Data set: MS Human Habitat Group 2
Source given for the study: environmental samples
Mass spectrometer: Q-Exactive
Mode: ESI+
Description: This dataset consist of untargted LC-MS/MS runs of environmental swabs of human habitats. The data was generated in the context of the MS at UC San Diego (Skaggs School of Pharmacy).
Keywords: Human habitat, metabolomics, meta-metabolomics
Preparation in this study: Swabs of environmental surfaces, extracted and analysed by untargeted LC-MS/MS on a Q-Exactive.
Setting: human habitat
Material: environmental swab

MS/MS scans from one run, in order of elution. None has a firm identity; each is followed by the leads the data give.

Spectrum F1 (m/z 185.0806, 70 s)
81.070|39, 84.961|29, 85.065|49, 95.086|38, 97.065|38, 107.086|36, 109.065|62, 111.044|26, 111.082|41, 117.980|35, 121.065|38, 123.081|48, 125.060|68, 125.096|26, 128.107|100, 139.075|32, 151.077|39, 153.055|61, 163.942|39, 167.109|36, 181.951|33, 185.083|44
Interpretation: The ion is C9H13O4+.

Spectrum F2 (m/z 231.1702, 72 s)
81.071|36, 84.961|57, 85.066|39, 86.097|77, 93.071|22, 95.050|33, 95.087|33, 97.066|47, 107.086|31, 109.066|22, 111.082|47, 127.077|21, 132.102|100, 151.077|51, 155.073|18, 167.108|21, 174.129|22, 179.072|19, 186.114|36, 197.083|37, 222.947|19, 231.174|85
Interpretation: Best ion formula, uncertain: C11H23N2O3+.

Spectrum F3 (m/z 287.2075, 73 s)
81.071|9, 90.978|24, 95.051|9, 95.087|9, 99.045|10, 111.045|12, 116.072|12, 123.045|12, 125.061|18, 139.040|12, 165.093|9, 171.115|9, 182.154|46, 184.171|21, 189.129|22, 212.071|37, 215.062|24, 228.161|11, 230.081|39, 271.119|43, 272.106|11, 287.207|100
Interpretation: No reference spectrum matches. No confident formula.

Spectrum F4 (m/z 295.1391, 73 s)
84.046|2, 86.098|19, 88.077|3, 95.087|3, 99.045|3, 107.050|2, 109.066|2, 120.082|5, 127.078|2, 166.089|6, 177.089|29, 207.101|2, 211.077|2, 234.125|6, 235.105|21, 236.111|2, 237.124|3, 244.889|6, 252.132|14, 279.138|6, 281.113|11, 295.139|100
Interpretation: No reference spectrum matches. No confident formula.

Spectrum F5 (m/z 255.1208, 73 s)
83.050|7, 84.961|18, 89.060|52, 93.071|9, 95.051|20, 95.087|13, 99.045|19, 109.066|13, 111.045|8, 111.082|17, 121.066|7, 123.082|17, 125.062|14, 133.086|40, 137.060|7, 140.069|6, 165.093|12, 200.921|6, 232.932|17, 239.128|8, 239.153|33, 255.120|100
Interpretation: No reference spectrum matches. No confident formula. By mass alone: 133.086 C6H13O3+, 89.060 C4H9O2+.

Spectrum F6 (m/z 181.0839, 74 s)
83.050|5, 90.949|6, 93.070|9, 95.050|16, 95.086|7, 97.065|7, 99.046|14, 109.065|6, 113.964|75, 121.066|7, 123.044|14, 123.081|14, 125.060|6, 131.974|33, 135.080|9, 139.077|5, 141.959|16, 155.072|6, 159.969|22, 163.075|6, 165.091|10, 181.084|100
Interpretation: Best ion formula, uncertain: C8H14NaO3+. This spectrum alone may not be enough to confirm it.

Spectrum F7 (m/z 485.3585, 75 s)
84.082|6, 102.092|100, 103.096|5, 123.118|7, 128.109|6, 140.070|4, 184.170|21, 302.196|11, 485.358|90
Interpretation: Likely CC1(C)CC(OC(=O)CCC(=O)OC2CC(C)(C)N(CCO)C(C)(C)C2)CC(C)(C)N1CCO (C26H48N2O6, [M+H]+).
Peaks:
- 102.092 C5H12NO+
- 184.170 C11H22NO+ from *C1CC(C)(C)N(CCO)C(C)(C)C1
- 302.196 C15H28NO5+ from *OC(=O)CCC(=O)OC1CC(C)(C)N(CCO)C(C)(C)C1
- 485.358 precursor
Ranked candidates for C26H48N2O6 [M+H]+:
- CC1(C)CC(OC(=O)CCC(=O)OC2CC(C)(C)N(CCO)C(C)(C)C2)CC(C)(C)N1CCO: 71%
- CCON1C(C)(C)CC(OC(=O)CCC(=O)OC2CC(C)(C)N(OCC)C(C)(C)C2)CC1(C)C: 4%
- none of these: 25%

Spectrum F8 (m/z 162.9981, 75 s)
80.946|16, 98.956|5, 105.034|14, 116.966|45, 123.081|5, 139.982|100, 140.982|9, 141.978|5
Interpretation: Likely inorganic or metal-containing ion.

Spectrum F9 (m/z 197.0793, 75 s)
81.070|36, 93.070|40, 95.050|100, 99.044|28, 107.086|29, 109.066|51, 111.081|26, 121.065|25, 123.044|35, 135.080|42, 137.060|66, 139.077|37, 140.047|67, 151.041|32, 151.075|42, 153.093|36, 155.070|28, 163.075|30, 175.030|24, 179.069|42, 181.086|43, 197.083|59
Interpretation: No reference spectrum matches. No confident formula. Mass differences fit H2O to 179.069, CH2O2 to 151.075, C2H4O2 to 137.060. By mass alone: 123.044 C7H7O2+, 121.065 C8H9O+, 111.081 C7H11O+, 107.086 C8H11+, 99.044 C5H7O2+, 81.070 C6H9+.

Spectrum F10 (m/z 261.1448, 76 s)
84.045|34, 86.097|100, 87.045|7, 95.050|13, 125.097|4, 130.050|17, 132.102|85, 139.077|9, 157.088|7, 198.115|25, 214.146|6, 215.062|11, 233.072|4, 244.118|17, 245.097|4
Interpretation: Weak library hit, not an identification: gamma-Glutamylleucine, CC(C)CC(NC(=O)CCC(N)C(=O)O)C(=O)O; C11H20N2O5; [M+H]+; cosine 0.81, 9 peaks. Tentative formulas, best first: C11H21N2O5+ (54% of fragment height). Top candidate: [M+H]+ of C11H20N2O5. If C11H21N2O5+: fragment formulas: 244.118 C11H18NO5+, 132.102 C6H14NO2+, 130.050 C5H8NO3+, 95.050 C6H7O+, 86.097 C5H12N+, 84.045 C4H6NO+. Mass differences fit C5H7NO3 to 132.102.

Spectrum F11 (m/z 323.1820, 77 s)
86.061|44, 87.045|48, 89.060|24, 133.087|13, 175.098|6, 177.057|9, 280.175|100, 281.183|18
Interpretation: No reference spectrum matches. No confident formula. By mass alone: 89.060 C4H9O2+, 87.045 C4H7O2+, 86.061 C4H8NO+.

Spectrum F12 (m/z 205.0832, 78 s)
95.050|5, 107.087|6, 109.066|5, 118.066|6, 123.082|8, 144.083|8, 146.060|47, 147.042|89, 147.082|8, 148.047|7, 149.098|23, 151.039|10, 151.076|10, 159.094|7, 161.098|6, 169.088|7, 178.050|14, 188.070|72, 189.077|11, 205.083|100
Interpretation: Best ion formula, uncertain: C10H14NaO3+.

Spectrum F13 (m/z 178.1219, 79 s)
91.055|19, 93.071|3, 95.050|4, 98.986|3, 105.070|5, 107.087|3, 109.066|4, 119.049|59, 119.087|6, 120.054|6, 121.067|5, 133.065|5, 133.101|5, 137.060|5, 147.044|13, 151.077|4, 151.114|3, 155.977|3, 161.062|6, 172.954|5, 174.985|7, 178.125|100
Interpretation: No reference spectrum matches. Tentative formulas, best first: C11H16NO+ (36% of fragment height). Mass differences fit C3H9N to 119.049. By mass alone: 133.101 C10H13+, 105.070 C8H9+, 91.055 C7H7+.

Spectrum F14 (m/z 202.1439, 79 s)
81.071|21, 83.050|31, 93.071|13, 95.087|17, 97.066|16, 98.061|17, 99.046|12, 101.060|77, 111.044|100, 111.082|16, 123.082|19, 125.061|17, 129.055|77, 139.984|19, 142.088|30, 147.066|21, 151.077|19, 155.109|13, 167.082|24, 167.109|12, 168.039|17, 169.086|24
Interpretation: Best ion formula, uncertain: C10H20NO3+. This scan alone may not settle the call.

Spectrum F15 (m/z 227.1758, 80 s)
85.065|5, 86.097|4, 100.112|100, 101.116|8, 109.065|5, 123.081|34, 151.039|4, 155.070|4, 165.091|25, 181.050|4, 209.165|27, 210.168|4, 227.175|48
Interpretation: C12H23N2O2+; most likely C12H22N2O2 as [M+H]+. No structure assigned.
Peaks:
- 85.065 C5H9O+
- 86.097 C5H12N+
- 100.112 C6H14N+
- 109.065 C7H9O+
- 209.165 C12H21N2O+ loss of H2O
- 227.175 precursor
Ranked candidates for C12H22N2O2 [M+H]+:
- 1,8-diazacyclotetradecane-2,7-dione, O=C1CCCCC(=O)NCCCCCCN1: 36%
- none of these: 64%

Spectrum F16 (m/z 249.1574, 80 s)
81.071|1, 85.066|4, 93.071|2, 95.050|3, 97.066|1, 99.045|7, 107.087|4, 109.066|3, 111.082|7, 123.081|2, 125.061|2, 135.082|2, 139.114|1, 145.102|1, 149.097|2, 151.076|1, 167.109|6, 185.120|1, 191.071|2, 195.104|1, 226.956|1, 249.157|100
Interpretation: The ion is C12H22N2NaO2+. This ion alone may not settle the call.

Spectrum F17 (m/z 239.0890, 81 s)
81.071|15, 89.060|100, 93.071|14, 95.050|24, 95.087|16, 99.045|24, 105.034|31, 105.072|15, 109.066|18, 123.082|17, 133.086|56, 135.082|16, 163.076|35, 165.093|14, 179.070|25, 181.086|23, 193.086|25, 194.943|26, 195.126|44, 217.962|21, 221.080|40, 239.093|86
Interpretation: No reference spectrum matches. No confident formula. By mass alone: 133.086 C6H13O3+, 95.050 C6H7O+, 89.060 C4H9O2+.

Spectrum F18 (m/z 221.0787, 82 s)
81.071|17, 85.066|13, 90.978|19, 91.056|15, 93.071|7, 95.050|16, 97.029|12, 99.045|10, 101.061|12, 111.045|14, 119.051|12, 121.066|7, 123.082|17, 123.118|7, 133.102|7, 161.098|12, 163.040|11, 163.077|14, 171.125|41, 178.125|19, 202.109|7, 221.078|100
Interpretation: Best ion formula, uncertain: C10H14NaO4+. This scan alone may not settle the call.

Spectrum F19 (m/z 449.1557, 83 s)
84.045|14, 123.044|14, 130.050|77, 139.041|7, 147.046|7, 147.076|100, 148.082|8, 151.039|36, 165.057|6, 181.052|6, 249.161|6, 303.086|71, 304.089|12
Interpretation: C21H25N2O9+; most likely C21H24N2O9 as [M+H]+. No structure assigned.
Peaks:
- 84.045 C4H6NO+
- 123.044 C7H7O2+
- 130.050 C5H8NO3+
- 147.076 C5H11N2O3+
- 151.039 C8H7O3+
- 249.161 C14H21N2O2+
- 303.086 C16H15O6+
Ranked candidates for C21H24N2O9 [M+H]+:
- NC(=O)CCC(NCc1c(O)cc(O)c2c1OC(c1ccc(O)c(O)c1)C(O)C2)C(=O)O (in silico): 15%
- none of these: 85%

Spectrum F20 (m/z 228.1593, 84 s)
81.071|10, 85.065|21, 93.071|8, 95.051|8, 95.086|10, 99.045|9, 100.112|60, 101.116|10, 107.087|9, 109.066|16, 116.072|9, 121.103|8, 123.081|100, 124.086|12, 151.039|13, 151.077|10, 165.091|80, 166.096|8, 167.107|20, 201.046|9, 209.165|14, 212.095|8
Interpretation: The ion is C12H22NO3+. This scan alone may not settle the call.
Peaks:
- 85.065 C5H9O+
- 95.086 C7H11+
- 100.112 C6H14N+
- 165.091 C10H13O2+ loss of C2H9NO
- 167.107 C10H15O2+ loss of C2H7NO

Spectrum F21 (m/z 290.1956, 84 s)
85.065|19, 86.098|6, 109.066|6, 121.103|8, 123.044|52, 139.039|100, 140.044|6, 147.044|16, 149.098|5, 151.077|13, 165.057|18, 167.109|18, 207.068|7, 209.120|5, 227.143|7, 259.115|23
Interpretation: Best ion formula, uncertain: C14H28NO5+. This ion alone may not settle the call.
Peaks:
- 85.065 C5H9O+
- 123.044 C7H7O2+
- 139.039 C7H7O3+
- 147.044 C9H7O2+

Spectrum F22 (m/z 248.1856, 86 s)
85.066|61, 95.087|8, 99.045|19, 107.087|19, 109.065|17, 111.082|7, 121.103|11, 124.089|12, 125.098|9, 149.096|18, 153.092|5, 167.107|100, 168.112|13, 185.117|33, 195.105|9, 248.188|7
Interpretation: C12H26NO4+; most likely C12H22O4 as [M+NH4]+. No structure assigned.
Peaks:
- 99.045 C5H7O2+
- 109.065 C7H9O+
- 149.096 C10H13O+ loss of C2H13NO3
- 153.092 C9H13O2+ loss of C3H13NO2
- 167.107 C10H15O2+ loss of C2H11NO2
- 185.117 C10H17O3+ loss of C2H9NO
- 248.188 precursor
